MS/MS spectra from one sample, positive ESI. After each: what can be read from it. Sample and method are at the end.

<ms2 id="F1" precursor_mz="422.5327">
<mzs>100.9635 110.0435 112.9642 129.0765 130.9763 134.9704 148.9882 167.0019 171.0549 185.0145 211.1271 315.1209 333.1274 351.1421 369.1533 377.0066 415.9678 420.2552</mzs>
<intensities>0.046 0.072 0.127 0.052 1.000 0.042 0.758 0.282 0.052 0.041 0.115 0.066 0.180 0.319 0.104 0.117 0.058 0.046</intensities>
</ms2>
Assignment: Likely inorganic or metal-containing ion. This scan alone may not settle the call. Estimated probability 0.78. Elutes at 4.3 min.

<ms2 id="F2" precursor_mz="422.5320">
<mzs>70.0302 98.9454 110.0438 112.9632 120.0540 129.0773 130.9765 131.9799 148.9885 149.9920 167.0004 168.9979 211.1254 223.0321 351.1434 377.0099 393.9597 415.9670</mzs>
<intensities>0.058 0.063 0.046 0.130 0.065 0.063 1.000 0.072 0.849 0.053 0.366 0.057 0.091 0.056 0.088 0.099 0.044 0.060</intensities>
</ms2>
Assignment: Likely inorganic or metal-containing ion. Estimated probability 0.80. Elutes at 4.3 min.

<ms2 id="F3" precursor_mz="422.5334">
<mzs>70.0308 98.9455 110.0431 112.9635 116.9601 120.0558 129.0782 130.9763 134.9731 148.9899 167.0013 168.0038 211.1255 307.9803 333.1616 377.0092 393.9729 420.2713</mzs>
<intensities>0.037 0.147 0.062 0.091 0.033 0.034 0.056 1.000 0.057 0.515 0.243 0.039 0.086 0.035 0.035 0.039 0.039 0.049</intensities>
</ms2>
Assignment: Likely inorganic or metal-containing ion. Estimated probability 0.80. Elutes at 4.4 min.

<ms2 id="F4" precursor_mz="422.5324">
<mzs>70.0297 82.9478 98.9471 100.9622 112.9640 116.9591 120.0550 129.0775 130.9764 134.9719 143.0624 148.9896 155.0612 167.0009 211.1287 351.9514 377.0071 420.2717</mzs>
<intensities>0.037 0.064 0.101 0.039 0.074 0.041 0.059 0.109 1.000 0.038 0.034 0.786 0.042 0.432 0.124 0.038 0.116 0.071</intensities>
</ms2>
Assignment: Likely inorganic or metal-containing ion. Estimated probability 0.80. Elutes at 4.4 min.

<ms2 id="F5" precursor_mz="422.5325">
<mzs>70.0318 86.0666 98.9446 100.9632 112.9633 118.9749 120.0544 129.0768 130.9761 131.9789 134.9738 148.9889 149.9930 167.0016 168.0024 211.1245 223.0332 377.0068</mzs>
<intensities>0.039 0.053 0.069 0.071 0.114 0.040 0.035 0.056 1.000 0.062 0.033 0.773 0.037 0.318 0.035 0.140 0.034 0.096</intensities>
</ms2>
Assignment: Likely inorganic or metal-containing ion. Estimated probability 0.80. Elutes at 4.4 min.

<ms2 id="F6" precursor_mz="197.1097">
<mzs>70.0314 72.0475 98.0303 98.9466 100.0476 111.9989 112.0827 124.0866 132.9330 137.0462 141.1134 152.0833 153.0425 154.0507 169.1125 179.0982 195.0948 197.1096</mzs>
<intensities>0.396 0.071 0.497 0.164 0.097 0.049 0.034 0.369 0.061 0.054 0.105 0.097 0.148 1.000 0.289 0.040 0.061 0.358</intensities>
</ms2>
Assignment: No confident formula. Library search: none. Elutes at 4.5 min.

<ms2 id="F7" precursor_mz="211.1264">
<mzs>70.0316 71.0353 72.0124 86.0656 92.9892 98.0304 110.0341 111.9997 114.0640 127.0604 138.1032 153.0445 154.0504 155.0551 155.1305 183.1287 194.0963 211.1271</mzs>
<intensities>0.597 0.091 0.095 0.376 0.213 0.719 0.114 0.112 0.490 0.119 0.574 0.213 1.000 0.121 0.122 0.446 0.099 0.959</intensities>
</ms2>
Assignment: No confident formula. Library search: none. Elutes at 4.6 min.

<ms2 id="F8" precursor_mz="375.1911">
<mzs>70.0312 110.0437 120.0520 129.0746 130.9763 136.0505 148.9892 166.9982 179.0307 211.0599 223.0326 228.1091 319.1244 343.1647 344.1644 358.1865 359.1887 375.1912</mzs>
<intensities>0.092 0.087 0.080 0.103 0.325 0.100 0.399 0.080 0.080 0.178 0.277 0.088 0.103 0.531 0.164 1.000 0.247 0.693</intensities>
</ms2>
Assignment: Best ion formula, uncertain: C20H27N2O5+. This ion alone may not settle the call. Elutes at 4.7 min.

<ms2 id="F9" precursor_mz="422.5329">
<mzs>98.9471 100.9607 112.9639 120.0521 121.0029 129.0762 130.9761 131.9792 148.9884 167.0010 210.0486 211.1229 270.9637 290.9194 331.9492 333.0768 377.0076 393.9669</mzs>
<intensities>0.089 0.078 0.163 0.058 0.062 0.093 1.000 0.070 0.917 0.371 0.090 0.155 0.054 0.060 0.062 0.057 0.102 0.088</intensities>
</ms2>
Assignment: Likely inorganic or metal-containing ion. Estimated probability 0.80. Elutes at 4.9 min.

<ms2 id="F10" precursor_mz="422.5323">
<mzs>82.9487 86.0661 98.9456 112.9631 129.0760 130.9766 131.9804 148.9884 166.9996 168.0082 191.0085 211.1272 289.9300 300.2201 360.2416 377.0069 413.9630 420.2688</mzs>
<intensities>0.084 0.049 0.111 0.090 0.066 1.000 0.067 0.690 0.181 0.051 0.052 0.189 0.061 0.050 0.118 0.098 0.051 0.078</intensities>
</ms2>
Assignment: Likely inorganic or metal-containing ion. Estimated probability 0.80. Elutes at 5.0 min.

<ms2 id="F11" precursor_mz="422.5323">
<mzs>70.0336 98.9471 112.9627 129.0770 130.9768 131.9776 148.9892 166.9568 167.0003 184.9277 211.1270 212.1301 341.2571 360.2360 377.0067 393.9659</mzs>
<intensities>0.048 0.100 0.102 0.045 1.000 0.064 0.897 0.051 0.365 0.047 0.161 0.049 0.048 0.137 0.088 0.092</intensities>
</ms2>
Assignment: Likely inorganic or metal-containing ion. Estimated probability 0.80. Elutes at 5.0 min.

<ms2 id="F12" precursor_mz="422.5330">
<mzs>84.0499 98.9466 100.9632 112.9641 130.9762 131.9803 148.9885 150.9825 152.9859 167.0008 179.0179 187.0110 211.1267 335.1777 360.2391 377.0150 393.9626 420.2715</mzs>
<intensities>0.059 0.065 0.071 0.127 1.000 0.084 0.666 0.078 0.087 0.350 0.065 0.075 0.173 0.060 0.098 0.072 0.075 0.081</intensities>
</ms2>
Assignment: Likely inorganic or metal-containing ion. Estimated probability 0.80. Elutes at 5.0 min.

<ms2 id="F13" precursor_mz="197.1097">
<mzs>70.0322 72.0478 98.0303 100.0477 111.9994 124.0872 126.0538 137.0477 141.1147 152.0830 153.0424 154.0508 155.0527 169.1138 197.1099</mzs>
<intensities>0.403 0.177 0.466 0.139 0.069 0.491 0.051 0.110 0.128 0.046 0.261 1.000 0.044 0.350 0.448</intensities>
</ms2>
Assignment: Neutral losses: CO to 169.1138. No confident formula. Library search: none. Elutes at 5.2 min.

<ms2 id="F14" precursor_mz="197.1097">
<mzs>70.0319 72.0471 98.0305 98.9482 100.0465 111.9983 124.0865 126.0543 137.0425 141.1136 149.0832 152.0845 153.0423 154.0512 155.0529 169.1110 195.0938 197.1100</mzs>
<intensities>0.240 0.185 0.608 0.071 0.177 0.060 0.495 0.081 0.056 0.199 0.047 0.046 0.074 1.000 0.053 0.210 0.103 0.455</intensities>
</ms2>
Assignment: No confident formula. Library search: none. Elutes at 5.2 min.

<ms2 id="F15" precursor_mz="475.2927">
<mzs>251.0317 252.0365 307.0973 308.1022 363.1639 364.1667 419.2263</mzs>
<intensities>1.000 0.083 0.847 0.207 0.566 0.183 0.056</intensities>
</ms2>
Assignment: Best ion formula, uncertain: C26H35N8O+. This ion alone may not settle the call. Some main peaks are unassigned, so the spectrum may be mixed. Elutes at 5.6 min.

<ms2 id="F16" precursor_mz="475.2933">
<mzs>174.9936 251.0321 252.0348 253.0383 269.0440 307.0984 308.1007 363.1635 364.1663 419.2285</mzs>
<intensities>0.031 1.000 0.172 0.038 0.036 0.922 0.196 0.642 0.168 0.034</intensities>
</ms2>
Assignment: Best ion formula, uncertain: C26H35N8O+. This ion alone may not settle the call. Some main peaks are unassigned, so the spectrum may be mixed. Elutes at 5.7 min.

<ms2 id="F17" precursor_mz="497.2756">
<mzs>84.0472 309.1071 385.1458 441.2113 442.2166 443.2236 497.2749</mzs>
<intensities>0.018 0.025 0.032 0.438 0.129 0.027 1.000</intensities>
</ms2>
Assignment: Best ion formula, uncertain: C26H34N8NaO+. This scan alone may not settle the call. Estimated probability 0.78. Elutes at 5.7 min.
Assigned peaks: 497.2749: precursor; 441.2113: C22H26N8NaO+ (loss of C4H8)

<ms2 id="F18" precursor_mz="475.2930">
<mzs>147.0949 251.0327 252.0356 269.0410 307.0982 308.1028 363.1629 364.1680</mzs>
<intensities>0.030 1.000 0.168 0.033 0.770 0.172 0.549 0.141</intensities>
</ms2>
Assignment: Best ion formula, uncertain: C26H35N8O+. This ion alone may not settle the call. Some main peaks are unassigned, so the spectrum may be mixed. Elutes at 5.7 min.

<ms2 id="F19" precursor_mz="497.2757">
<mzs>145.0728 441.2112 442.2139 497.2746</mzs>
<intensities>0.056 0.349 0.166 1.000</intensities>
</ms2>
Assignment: Best ion formula, uncertain: C27H37N4O5+. This scan alone may not settle the call. Elutes at 5.8 min.

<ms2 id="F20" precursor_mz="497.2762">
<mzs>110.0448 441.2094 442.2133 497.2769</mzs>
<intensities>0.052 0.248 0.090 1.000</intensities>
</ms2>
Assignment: Best ion formula, uncertain: C27H37N4O5+. This scan alone may not settle the call. Elutes at 5.9 min.

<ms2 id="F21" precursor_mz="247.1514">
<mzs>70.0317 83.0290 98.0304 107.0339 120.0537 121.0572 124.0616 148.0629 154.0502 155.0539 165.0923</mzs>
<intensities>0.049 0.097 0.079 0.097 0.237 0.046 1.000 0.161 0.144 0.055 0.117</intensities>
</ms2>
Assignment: No confident formula. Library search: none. Elutes at 6.1 min.

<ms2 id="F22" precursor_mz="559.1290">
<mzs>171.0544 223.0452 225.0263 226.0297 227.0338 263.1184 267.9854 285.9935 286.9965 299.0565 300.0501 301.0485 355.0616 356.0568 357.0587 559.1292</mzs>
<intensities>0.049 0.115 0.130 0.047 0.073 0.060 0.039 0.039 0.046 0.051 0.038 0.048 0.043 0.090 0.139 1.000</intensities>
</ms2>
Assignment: Best ion formula, uncertain: C26H25ClN6NaO3S+. This scan alone may not settle the call. Estimated probability 0.68. Elutes at 6.2 min.
Candidates for C26H25ClN6O3S [M+Na]+, with the chance of each: N#CCCN(C1CCCC1)S(=O)(=O)c1ccc(Nc2ncc3c(n2)-c2ccc(Cl)cc2NC(=O)C3)cc1: 8%; [C-]#[N+]CCN(C1CCCC1)S(=O)(=O)c1ccc(Nc2ncc3c(n2)-c2ccc(Cl)cc2NC(=O)C3)cc1: 3%; none of these: 89%
Assigned peaks: 559.1292: precursor; 357.0587: C22H13O3S+

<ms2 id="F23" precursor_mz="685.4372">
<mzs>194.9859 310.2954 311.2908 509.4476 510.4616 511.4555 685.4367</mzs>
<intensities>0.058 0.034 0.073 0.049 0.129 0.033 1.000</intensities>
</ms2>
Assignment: Best ion formula, uncertain: C37H67O7P2+. This scan alone may not settle the call. Elutes at 7.1 min.

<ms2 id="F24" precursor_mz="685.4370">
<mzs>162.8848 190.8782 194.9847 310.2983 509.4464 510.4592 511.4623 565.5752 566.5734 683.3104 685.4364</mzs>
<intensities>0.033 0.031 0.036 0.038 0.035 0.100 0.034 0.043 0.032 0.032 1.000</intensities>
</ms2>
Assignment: Best ion formula, uncertain: C37H67O7P2+. This scan alone may not settle the call. Elutes at 7.2 min.

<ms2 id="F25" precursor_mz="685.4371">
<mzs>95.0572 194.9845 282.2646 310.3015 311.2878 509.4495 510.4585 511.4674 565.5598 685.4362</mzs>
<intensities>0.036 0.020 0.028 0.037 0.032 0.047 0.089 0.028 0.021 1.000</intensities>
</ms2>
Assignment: Best ion formula, uncertain: C37H67O7P2+. This scan alone may not settle the call. Elutes at 7.2 min.

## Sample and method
Species named by the depositors: Skin microbe isolates
MS platform: impact HD
Sample metadata: setting: human skin isolate; material: culture extract of skin isolate; extract: SPE HLB, 100% MeOH elution; medium: TSB
Data set: Human Skin Microbiome Isolates
